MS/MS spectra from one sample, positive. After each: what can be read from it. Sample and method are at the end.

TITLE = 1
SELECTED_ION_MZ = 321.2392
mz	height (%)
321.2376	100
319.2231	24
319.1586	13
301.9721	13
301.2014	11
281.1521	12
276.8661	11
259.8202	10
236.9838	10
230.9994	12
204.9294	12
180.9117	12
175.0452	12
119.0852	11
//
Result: Low-mass fragments fit 119.0852 C9H11+. Formula: undetermined. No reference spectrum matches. Retention 4.8 min.

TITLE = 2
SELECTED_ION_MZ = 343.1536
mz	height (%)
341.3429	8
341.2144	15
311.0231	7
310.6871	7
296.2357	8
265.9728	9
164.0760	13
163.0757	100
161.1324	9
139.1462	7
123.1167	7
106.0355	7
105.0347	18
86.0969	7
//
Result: [M+H]+ of C20H22O5; best candidate, uncertain: Di(propylene glycol) dibenzoate, CC(COCC(C)OC(=O)c1ccccc1)OC(=O)c1ccccc1. Confidence 0.52. Retention 4.8 min.
Chance of each structure for C20H22O5 [M+H]+: 52% Di(propylene glycol) dibenzoate, CC(COCC(C)OC(=O)c1ccccc1)OC(=O)c1ccccc1 | 6% 2-(2-benzoyloxypropoxy)propyl benzoate, CC(COC(=O)c1ccccc1)OCC(C)OC(=O)c1ccccc1 | 6% 3-(3-benzoyloxypropoxy)propyl benzoate, O=C(OCCCOCCCOC(=O)c1ccccc1)c1ccccc1 | 36% something else
Peaks: m/z 163.0757 C10H11O2+ loss of C10H12O3 | m/z 161.1324 C12H17+ loss of C8H6O5 | m/z 123.1167 C9H15+

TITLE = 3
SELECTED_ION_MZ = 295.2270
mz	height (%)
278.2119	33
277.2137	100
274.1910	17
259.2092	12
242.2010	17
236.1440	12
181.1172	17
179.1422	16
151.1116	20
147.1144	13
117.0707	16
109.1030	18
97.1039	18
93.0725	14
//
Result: Ion formula C18H31O3+; adduct and structure open. Retention 4.9 min.

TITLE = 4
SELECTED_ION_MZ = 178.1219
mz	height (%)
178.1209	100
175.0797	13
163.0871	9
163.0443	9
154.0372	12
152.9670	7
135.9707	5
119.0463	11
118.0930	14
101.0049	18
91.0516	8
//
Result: Best ion formula, uncertain: C11H16NO+. Retention 4.9 min.

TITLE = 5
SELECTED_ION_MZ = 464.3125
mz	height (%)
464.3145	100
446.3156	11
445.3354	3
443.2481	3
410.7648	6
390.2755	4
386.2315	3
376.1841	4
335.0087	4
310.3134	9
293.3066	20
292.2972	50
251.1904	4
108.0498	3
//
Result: Tentatively the lipid LPE O-18:2 (C23H46NO6P, [M+H]+). Confidence 0.58. Retention 4.9 min.
Peaks: m/z 464.3145 C23H47NO6P+ (precursor) | m/z 390.2755 C20H41NO4P+ loss of C3H6O2 | m/z 292.2972 C20H38N+ loss of C3H9O6P

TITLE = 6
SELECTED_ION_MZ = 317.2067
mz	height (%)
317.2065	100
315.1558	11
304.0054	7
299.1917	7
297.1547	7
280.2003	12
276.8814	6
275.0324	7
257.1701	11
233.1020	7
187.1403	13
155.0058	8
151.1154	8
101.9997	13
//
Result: Best ion formula, uncertain: C18H30NaO3+. Another ion of the same compound would help confirm this. Retention 4.9 min.

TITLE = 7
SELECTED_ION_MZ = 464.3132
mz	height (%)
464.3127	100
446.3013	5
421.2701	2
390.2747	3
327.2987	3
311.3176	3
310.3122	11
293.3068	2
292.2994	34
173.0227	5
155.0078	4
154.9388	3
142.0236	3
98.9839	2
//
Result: Likely the lipid LPE O-18:2 (C23H46NO6P, [M+H]+). Confidence 0.75. Retention 4.9 min.
Peaks: m/z 464.3127 C23H47NO6P+ (precursor) | m/z 446.3013 C23H45NO5P+ loss of H2O | m/z 421.2701 C21H42O6P+ loss of C2H5N | m/z 390.2747 C20H41NO4P+ loss of C3H6O2 | m/z 292.2994 C20H38N+ loss of C3H9O6P | m/z 98.9839 H4O4P+

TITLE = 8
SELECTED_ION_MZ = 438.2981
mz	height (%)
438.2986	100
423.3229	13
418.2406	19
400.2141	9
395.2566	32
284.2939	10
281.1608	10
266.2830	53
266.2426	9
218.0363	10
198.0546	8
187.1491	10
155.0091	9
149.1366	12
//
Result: Best ion formula, uncertain: C21H45NO6P+. This scan alone may not settle the call. Retention 4.9 min.

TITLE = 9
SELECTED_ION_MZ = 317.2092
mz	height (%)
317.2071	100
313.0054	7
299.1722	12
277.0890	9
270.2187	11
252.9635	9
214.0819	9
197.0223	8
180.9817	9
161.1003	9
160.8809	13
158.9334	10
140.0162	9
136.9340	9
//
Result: Ion formula C18H30NaO3+; adduct and structure open. Another ion of the same compound would help confirm this. Retention 4.9 min.

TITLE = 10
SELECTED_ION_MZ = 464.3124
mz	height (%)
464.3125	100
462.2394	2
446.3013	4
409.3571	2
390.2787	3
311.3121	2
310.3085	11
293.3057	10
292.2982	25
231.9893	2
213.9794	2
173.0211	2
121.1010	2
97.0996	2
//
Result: Likely formula C23H46NO6P ([M+H]+, ion C23H47NO6P+). Class: Glycerophospholipids. Confidence 0.89. Retention 4.9 min.
Peaks: m/z 464.3125 C23H47NO6P+ (precursor) | m/z 446.3013 C23H45NO5P+ loss of H2O | m/z 310.3085 C20H40NO+ loss of C3H7O5P | m/z 292.2982 C20H38N+ loss of C3H9O6P | m/z 173.0211 C3H10O6P+ | m/z 121.1010 C9H13+

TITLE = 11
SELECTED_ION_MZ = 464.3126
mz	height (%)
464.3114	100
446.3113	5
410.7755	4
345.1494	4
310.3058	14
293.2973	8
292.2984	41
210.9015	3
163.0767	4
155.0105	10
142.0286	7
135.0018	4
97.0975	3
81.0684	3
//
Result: Tentatively the lipid LPE O-18:2 (C23H46NO6P, [M+H]+). Confidence 0.58. Retention 4.9 min.
Peaks: m/z 464.3114 C23H47NO6P+ (precursor) | m/z 292.2984 C20H38N+ loss of C3H9O6P | m/z 155.0105 C3H8O5P+

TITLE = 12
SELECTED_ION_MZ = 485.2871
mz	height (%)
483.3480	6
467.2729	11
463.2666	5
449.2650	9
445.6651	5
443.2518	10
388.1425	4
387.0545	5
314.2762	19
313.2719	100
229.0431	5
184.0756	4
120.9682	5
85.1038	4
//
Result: Likely the lipid LPG 16:0 (C22H45O9P, [M+H]+). Confidence 0.75. Retention 4.9 min.
Peaks: m/z 467.2729 C22H44O8P+ loss of H2O | m/z 449.2650 C22H42O7P+ loss of 2 H2O | m/z 313.2719 C19H37O3+ loss of C3H9O6P | m/z 120.9682 C2H2O4P+

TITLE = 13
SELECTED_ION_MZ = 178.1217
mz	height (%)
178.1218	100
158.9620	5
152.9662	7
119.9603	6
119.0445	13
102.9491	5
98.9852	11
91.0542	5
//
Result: Best ion formula, uncertain: C11H16NO+. Retention 4.9 min.

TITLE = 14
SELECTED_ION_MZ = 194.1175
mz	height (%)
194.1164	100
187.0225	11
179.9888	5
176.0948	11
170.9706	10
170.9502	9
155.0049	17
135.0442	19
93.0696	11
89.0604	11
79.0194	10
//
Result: Best ion formula, uncertain: C11H16NO2+. Retention 4.9 min.

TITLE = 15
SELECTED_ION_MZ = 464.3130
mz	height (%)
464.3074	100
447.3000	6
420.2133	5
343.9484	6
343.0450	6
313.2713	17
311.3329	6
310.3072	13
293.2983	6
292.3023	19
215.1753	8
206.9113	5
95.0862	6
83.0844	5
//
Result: Low-mass fragments fit 95.0862 C7H11+, 83.0844 C6H11+. Formula: undetermined. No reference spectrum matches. Retention 5.0 min.

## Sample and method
Organism: Mus musculus
Mass spectrometer: maXis
Health: autism spectrum disorder model
Dataset: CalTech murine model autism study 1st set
